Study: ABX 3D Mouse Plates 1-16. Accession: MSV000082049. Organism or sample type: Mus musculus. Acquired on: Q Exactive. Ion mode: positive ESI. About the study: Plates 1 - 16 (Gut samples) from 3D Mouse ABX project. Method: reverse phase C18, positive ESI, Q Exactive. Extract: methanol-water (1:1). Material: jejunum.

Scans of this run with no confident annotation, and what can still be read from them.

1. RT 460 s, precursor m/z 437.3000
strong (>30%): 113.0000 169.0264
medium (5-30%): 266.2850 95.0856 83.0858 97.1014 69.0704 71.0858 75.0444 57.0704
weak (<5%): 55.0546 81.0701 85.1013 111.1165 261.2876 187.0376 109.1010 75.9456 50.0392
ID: Likely formula C22H45O6P ([M+H]+, ion C22H46O6P+). (p = 0.81).
Possible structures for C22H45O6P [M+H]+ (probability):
  CCCCCCCCC=CCCCCCCCCOCC(O)COP(=O)(O)OC (in silico) 0.18
  something else 0.82
Annotated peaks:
  55.0546 = C4H7+
  57.0704 = C4H9+
  69.0704 = C5H9+
  71.0858 = C5H11+
  75.0444 = C3H7O2+
  81.0701 = C6H9+
  83.0858 = C6H11+
  85.1013 = C6H13+
  95.0856 = C7H11+
  97.1014 = C7H13+
  111.1165 = C8H15+
  113.0000 = CH6O4P+
  169.0264 = C4H10O5P+

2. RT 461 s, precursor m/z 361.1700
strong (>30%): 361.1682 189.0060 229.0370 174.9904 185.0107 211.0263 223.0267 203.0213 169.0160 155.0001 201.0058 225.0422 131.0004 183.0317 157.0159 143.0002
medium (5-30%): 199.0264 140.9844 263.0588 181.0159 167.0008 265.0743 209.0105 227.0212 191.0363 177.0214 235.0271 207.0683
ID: Reads as nickel adduct ion (NiC17H35O2S+). (p = 0.69)

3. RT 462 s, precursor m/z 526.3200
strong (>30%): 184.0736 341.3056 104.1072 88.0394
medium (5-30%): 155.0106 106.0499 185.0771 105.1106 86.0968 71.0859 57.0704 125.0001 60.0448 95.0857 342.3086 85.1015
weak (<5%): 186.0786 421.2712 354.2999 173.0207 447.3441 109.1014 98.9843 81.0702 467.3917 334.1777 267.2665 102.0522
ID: By mass alone: 106.0499 C3H8NO3+, 104.1072 C5H14NO+, 95.0857 C7H11+, 88.0394 C3H6NO2+, 86.0968 C5H12N+, 85.1015 C6H13+, 71.0859 C5H11+, 60.0448 C2H6NO+, 57.0704 C4H9+. Possible markers: 104.1072 (choline). Formula: undetermined. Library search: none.

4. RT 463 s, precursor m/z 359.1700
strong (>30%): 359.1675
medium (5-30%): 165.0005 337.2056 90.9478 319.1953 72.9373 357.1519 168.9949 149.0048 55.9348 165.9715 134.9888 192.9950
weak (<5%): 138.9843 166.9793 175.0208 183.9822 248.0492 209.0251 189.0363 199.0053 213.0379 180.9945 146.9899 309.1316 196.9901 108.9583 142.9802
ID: Reads as iron adduct ion (FeC17H35O2S+). (p = 0.73)

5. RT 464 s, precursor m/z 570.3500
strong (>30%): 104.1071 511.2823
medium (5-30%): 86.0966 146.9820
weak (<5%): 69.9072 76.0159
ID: Tentatively the lipid LPC 20:2 (C28H54NO7P, [M+Na]+). (p = 0.54).
Annotated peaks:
  86.0966 = C5H12N+
  104.1071 = C5H14NO+
  146.9820 = C2H5NaO4P+
  511.2823 = C25H45NaO7P+ (loss of C3H9N)

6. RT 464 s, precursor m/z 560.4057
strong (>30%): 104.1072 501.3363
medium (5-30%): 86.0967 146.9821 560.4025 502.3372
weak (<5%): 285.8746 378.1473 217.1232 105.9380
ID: Likely the lipid LPC O-20:0 (C28H60NO6P, [M+Na]+). (p = 0.78).
Annotated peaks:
  86.0967 = C5H12N+
  104.1072 = C5H14NO+
  146.9821 = C2H5NaO4P+
  217.1232 = C14H17O2+
  560.4025 = precursor

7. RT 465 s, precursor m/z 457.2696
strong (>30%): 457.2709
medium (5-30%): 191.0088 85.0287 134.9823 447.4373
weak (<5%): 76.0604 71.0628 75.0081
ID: Likely formula C22H43O6P ([M+Na]+, ion C22H43NaO6P+). This scan alone may not settle the call. (p = 0.77).
Annotated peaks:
  75.0081 = C2H3O3+
  85.0287 = C4H5O2+
  134.9823 = CH5NaO4P+
  191.0088 = C4H9NaO5P+
  457.2709 = precursor

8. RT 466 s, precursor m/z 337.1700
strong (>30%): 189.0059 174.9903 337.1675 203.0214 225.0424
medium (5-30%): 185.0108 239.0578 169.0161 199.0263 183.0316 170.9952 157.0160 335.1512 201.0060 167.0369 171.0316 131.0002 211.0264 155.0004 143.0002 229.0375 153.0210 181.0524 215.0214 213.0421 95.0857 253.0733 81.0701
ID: Reads as nickel adduct ion (NiC15H35O2S+). (p = 0.66)

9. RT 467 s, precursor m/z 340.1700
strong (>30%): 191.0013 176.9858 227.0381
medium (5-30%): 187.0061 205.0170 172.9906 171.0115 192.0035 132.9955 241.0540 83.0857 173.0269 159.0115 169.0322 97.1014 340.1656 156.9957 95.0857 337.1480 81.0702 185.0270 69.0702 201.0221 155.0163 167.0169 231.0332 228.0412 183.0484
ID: By mass alone: 97.1014 C7H13+, 95.0857 C7H11+, 83.0857 C6H11+, 81.0702 C6H9+, 69.0702 C5H9+. Formula: undetermined. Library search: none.

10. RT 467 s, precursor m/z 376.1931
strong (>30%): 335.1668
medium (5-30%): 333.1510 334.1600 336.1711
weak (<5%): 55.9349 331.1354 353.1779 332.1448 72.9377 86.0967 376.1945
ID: Tentative formulas, best first: C21H30NO3S+ 0.20. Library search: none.

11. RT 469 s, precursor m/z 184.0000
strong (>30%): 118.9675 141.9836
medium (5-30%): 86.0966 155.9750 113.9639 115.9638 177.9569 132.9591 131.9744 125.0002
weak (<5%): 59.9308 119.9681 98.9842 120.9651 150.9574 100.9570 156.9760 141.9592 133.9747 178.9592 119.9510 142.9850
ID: Likely inorganic or metal-containing ion. (p = 0.80)

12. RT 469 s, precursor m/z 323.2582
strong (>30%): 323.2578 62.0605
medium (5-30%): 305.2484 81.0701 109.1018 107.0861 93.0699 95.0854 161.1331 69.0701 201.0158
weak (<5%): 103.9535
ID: Ion formula C20H35O3+; adduct and structure open. (p = 1.00).
Possible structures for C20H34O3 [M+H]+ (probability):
  CCCCCc1oc(CCCCCCCCC(=O)O)c(C)c1C 0.17
  9-(5-hexyl-3-methylfuran-2-yl)nonanoic acid, CCCCCCc1cc(C)c(CCCCCCCCC(=O)O)o1 0.06
  CCCc1oc(CCCCCCCCCCC(=O)O)c(C)c1C 0.05
  7-(5-heptyl-3,4-dimethylfuran-2-yl)heptanoic acid, CCCCCCCc1oc(CCCCCCC(=O)O)c(C)c1C 0.04
  something else 0.68
Annotated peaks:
  69.0701 = C5H9+
  81.0701 = C6H9+
  93.0699 = C7H9+
  95.0854 = C7H11+
  107.0861 = C8H11+
  109.1018 = C8H13+
  161.1331 = C12H17+ (loss of C8H18O3)
  305.2484 = C20H33O2+ (loss of H2O)
  323.2578 = precursor

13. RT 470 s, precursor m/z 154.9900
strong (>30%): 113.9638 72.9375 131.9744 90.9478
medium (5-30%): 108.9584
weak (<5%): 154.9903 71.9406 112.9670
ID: Likely inorganic or metal-containing ion. (p = 0.80)

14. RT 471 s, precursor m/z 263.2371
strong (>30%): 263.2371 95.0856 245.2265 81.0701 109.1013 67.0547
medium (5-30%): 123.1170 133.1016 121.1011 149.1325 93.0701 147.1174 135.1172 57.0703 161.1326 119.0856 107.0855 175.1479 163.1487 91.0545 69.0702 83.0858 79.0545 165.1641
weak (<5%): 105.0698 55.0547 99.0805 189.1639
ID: Ion formula C18H31O+; adduct and structure open. (p = 1.00).
Annotated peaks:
  55.0547 = C4H7+
  57.0703 = C4H9+
  67.0547 = C5H7+ (loss of C13H24O)
  69.0702 = C5H9+ (loss of C13H22O)
  79.0545 = C6H7+ (loss of C12H24O)
  81.0701 = C6H9+ (loss of C12H22O)
  83.0858 = C6H11+ (loss of C12H20O)
  91.0545 = C7H7+ (loss of C11H24O)
  93.0701 = C7H9+ (loss of C11H22O)
  95.0856 = C7H11+ (loss of C11H20O)
  99.0805 = C6H11O+ (loss of C12H20)
  105.0698 = C8H9+ (loss of C10H22O)
  107.0855 = C8H11+ (loss of C10H20O)
  109.1013 = C8H13+ (loss of C10H18O)
  119.0856 = C9H11+ (loss of C9H20O)
  121.1011 = C9H13+ (loss of C9H18O)
  123.1170 = C9H15+ (loss of C9H16O)
  133.1016 = C10H13+ (loss of C8H18O)
  135.1172 = C10H15+ (loss of C8H16O)
  147.1174 = C11H15+ (loss of C7H16O)
  149.1325 = C11H17+ (loss of C7H14O)
  161.1326 = C12H17+ (loss of C6H14O)
  163.1487 = C12H19+ (loss of C6H12O)
  165.1641 = C12H21+ (loss of C6H10O)
  175.1479 = C13H19+ (loss of C5H12O)
  189.1639 = C14H21+ (loss of C4H10O)
  245.2265 = C18H29+ (loss of H2O)
  263.2371 = precursor

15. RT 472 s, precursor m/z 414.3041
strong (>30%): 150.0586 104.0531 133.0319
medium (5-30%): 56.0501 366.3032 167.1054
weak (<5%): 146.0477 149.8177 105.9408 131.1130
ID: Likely the lipid FA 18:1 amide of methionine (C23H43NO3S, [M+H]+). (p = 0.79).
Annotated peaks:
  56.0501 = C3H6N+
  104.0531 = C4H10NS+
  133.0319 = C5H9O2S+
  150.0586 = C5H12NO2S+
